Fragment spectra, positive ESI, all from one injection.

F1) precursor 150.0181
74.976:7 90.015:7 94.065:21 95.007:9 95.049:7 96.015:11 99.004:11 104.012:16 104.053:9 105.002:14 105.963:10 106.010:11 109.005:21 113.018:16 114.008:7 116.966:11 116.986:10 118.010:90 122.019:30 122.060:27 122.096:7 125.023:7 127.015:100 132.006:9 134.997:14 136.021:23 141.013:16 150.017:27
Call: Mass differences fit CH2O2 to 104.012. Elutes at 162 s.

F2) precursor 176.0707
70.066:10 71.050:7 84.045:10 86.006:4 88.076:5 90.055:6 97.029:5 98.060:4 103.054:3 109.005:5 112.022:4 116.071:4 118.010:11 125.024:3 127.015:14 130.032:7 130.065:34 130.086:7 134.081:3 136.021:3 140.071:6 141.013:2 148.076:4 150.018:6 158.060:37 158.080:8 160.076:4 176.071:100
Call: Ion C10H10NO2+, likely [M+H]+ of C10H9NO2; structure open. Elutes at 163 s.
Peak formulas, by exact mass: m/z 71.050 C4H7O+; m/z 84.045 C4H6NO+; m/z 97.029 C5H5O2+; m/z 103.054 C8H7+; m/z 130.065 C9H8N+; m/z 148.076 C9H10NO+; m/z 158.060 C10H8NO+; m/z 176.071 C10H10NO2+ (precursor)

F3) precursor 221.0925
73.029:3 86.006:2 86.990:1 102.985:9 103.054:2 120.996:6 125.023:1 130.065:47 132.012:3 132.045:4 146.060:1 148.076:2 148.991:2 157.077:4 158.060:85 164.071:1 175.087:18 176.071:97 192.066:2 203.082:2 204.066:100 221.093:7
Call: [M+H]+ of C11H12N2O3; best candidate, uncertain: Oxindolylalanine, NC(CC1C(=O)Nc2ccccc21)C(=O)O. Elutes at 163 s.
Peak formulas, by exact mass: m/z 130.065 C9H8N+; m/z 157.077 C10H9N2+; m/z 158.060 C10H8NO+; m/z 175.087 C10H11N2O+; m/z 176.071 C10H10NO2+; m/z 204.066 C11H10NO3+; m/z 221.093 C11H13N2O3+ (precursor)
Candidates for C11H12N2O3 [M+H]+, with the chance of each: Oxindolylalanine, NC(CC1C(=O)Nc2ccccc21)C(=O)O: 60%; 2-amino-3-(5-hydroxy-1H-indol-4-yl)propanoic acid, NC(Cc1c(O)ccc2[nH]ccc12)C(=O)O: 4%; 3-(4-oxo-2,3-dihydro-1H-quinazolin-2-yl)propanoic acid, O=C(O)CCC1NC(=O)c2ccccc2N1: 3%; not listed: 33%

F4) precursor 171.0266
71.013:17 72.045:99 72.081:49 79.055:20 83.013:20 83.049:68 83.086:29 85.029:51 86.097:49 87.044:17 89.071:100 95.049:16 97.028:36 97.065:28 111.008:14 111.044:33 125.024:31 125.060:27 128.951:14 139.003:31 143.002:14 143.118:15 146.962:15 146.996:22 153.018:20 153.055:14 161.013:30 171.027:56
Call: Fragments with one fitting formula: 87.044 C4H7O2+, 85.029 C4H5O2+, 71.013 C3H3O2+. Elutes at 164 s.

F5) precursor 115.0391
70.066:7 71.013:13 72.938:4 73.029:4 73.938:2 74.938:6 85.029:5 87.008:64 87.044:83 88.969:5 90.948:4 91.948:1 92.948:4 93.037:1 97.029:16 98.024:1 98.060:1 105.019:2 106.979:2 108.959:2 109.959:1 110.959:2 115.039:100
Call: Ion C5H7O3+, likely [M+H]+ of C5H6O3; structure open. Elutes at 166 s.
Peak formulas, by exact mass: m/z 71.013 C3H3O2+; m/z 73.029 C3H5O2+; m/z 85.029 C4H5O2+; m/z 87.008 C3H3O3+; m/z 87.044 C4H7O2+; m/z 97.029 C5H5O2+; m/z 115.039 C5H7O3+ (precursor)
Candidates for C5H6O3 [M+H]+, with the chance of each: 2,3-dihydro-1,4-dioxepin-5-one, O=C1C=COCCO1: 10%; 2H-pyran-4,5-diol, OC1=CCOC=C1O: 3%; not listed: 87%

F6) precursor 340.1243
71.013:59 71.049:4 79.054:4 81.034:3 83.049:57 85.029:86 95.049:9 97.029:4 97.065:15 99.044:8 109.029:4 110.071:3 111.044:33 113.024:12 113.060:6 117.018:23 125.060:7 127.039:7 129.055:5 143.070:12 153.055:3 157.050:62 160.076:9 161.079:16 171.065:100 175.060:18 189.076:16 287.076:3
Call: Ion C12H22NO10+, likely [M+NH4]+ of C12H18O10; structure open. Elutes at 168 s.
Peak formulas, by exact mass: m/z 71.013 C3H3O2+; m/z 79.054 C6H7+; m/z 83.049 C5H7O+; m/z 85.029 C4H5O2+; m/z 95.049 C6H7O+; m/z 97.029 C5H5O2+; m/z 97.065 C6H9O+; m/z 99.044 C5H7O2+; m/z 111.044 C6H7O2+; m/z 113.024 C5H5O3+; m/z 113.060 C6H9O2+; m/z 117.018 C4H5O4+; m/z 125.060 C7H9O2+; m/z 127.039 C6H7O3+; m/z 129.055 C6H9O3+; m/z 143.070 C7H11O3+; m/z 157.050 C7H9O4+; m/z 160.076 C10H10NO+; m/z 171.065 C8H11O4+; m/z 175.060 C7H11O5+; m/z 189.076 C8H13O5+
Candidates for C12H18O10 [M+NH4]+, with the chance of each: Lepidimoic acid, CC1OC(O)C(OC2OC(C(=O)O)=CC(O)C2O)C(O)C1O: 17%; CC(O)C(O)C(O)C(C=O)OC1OC(C(=O)O)=CC(O)C1O: 3%; not listed: 80%

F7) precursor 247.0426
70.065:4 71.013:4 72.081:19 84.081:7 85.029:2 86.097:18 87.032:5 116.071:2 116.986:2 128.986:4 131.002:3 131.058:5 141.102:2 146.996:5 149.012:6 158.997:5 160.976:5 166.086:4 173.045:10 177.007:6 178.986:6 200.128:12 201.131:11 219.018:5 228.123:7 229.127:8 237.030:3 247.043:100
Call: Fragments with one fitting formula: 85.029 C4H5O2+, 71.013 C3H3O2+. Elutes at 171 s.

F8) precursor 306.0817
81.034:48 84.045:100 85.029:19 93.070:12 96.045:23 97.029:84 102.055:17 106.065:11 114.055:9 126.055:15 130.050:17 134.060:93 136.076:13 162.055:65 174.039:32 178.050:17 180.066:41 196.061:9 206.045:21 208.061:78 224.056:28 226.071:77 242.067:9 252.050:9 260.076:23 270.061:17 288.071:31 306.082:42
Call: Likely calcium adduct ion: CaC5H20N3O9+. Elutes at 171 s.

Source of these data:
Study organism: Solanum lycopersicum
Acquired on: Q Exactive
Method: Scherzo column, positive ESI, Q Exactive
Extract: methanol-water (1:1)
Title: Tomato Endophyte Positive Mode
MassIVE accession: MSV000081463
